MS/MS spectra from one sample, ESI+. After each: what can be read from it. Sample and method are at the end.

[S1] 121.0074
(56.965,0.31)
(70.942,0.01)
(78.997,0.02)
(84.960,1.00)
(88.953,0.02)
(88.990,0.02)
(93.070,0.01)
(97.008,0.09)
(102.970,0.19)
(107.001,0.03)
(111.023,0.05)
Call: Likely calcium adduct ion: CaC4H5N2+. (p = 0.91) The spectrum may be mixed. Observed at 0.3 min. Energy setting: 60.

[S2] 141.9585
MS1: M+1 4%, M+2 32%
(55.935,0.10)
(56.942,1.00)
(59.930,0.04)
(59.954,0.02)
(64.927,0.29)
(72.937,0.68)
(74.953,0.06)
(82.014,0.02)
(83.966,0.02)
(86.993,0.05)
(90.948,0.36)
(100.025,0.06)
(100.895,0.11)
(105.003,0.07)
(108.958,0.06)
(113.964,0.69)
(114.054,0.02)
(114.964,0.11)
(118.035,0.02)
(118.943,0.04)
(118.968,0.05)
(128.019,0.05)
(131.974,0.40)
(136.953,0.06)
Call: Likely inorganic or metal-containing ion. (p = 0.80). Observed at 0.3 min. Energy setting: 60.

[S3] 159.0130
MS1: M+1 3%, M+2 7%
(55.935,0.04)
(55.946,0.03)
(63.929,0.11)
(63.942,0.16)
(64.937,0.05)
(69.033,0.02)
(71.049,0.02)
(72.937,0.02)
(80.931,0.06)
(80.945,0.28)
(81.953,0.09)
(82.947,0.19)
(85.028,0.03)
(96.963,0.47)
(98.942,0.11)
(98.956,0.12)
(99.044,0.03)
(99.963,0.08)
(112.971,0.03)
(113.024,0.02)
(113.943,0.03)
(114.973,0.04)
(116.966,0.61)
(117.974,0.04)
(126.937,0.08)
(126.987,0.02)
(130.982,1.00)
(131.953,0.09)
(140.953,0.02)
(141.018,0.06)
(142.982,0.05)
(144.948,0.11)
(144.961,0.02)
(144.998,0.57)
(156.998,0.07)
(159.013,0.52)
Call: Likely inorganic or metal-containing ion. (p = 0.80). Observed at 0.3 min. Energy setting: 60.

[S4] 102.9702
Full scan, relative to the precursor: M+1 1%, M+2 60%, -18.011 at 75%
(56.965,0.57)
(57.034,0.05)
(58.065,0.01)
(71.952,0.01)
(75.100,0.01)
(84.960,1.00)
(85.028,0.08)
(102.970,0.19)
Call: Losses from the precursor: H2O to 84.960, CH2O2 to 56.965. Observed at 0.3 min. Energy setting: 60.

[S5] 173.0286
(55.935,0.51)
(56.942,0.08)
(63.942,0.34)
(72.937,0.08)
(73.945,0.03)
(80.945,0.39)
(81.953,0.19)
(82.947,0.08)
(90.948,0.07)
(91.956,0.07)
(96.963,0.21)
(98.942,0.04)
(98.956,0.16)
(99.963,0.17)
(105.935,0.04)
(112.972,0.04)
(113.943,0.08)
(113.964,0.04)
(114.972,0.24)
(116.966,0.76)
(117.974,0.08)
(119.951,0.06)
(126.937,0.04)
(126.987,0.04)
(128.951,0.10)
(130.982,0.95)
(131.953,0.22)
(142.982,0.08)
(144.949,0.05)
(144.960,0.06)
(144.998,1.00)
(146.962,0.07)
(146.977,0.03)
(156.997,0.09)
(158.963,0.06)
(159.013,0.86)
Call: Likely inorganic or metal-containing ion. (p = 0.80) The spectrum may be mixed. Observed at 0.3 min. Energy setting: 60.

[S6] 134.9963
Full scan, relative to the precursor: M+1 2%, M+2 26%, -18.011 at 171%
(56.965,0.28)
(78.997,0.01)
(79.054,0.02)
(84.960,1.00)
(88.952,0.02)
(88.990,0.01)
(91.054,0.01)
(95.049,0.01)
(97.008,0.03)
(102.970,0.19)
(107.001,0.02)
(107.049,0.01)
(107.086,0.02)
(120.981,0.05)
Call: Likely calcium adduct ion: CaC2H7O4+. (p = 0.78). Observed at 0.4 min. Energy setting: 60.

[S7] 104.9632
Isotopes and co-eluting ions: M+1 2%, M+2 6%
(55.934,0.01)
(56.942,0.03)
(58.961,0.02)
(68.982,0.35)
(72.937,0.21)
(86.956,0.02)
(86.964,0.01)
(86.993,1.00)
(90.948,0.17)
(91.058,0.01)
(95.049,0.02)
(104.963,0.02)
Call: Likely inorganic or metal-containing ion. (p = 0.80). Observed at 0.4 min. Energy setting: 60.

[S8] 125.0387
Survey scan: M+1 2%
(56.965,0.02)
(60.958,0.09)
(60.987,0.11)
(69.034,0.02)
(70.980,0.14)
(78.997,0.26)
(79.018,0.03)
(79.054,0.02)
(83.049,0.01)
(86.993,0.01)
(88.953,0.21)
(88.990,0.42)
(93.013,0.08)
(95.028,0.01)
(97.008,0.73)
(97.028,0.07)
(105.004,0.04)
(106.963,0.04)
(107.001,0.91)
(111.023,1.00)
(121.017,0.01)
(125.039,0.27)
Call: Likely aluminium adduct ion: AlC2H10O4+. (p = 0.86). Observed at 0.4 min. Energy setting: 60.

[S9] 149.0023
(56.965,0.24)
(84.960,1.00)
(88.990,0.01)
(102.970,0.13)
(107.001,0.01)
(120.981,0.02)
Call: Likely inorganic or metal-containing ion. (p = 0.80) The spectrum may be mixed. Observed at 0.4 min. Energy setting: 60.

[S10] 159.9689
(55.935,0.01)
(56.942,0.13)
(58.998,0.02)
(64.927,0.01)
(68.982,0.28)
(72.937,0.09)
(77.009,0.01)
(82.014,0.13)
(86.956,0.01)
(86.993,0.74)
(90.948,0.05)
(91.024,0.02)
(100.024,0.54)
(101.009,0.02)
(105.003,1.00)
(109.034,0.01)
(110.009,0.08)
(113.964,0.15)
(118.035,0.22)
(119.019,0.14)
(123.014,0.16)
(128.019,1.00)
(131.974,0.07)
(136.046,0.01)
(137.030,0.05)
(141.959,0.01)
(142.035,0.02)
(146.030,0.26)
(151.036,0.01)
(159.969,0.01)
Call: Likely inorganic or metal-containing ion. A better scan would help confirm this. (p = 0.78) The spectrum may be mixed. Observed at 0.4 min. Energy setting: 60.

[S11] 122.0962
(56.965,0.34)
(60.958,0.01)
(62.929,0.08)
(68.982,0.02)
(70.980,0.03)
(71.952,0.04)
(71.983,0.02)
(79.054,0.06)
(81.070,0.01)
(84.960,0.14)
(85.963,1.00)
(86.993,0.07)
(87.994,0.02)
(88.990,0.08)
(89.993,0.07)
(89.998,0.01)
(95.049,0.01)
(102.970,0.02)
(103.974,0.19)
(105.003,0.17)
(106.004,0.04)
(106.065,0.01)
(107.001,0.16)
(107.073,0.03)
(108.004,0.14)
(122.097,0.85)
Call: Composition C8H12N+; not identified further. A better scan would help confirm this. Much of the strong signal is not assigned to this ion. The spectrum may be mixed. Observed at 0.4 min. Energy setting: 60.

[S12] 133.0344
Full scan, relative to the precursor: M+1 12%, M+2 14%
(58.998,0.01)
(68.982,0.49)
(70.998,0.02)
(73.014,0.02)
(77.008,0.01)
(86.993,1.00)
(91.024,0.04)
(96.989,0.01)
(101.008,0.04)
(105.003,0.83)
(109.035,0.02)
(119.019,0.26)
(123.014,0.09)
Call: Likely magnesium adduct ion: MgC3H9O4+. (p = 0.97). Observed at 0.4 min. Energy setting: 60.

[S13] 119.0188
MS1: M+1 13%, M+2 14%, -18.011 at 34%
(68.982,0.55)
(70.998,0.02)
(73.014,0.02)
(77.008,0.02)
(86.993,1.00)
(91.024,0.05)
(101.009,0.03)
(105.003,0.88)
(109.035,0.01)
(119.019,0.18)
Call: Likely magnesium adduct ion: MgC2H7O4+. (p = 0.95). Observed at 0.4 min. Energy setting: 60.

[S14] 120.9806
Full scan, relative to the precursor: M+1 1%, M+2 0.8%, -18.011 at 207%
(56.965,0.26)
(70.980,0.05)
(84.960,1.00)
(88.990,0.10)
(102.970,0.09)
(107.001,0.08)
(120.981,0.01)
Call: Likely calcium adduct ion: CaCH5O4+. (p = 0.56). Observed at 0.4 min. Energy setting: 60.

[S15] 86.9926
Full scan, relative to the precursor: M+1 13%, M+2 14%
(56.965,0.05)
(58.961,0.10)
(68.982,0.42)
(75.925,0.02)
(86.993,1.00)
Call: Likely inorganic or metal-containing ion. (p = 0.80). Observed at 0.4 min. Energy setting: 60.

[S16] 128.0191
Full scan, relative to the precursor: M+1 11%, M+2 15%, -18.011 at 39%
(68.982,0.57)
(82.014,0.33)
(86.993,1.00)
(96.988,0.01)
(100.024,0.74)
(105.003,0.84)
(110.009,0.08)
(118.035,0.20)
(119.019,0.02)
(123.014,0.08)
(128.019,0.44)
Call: Likely magnesium adduct ion: MgC3H6NO3+. (p = 0.73). Observed at 0.4 min. Energy setting: 60.

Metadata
Organism: Cormus domestica
MS platform: Thermo Q Exactive Orbitrap
Time: T3 (ripening stage 3)
Material: fruit
Method: positive mode, data-dependent top5 MS2
Extract: ethanol:water 4:1
Run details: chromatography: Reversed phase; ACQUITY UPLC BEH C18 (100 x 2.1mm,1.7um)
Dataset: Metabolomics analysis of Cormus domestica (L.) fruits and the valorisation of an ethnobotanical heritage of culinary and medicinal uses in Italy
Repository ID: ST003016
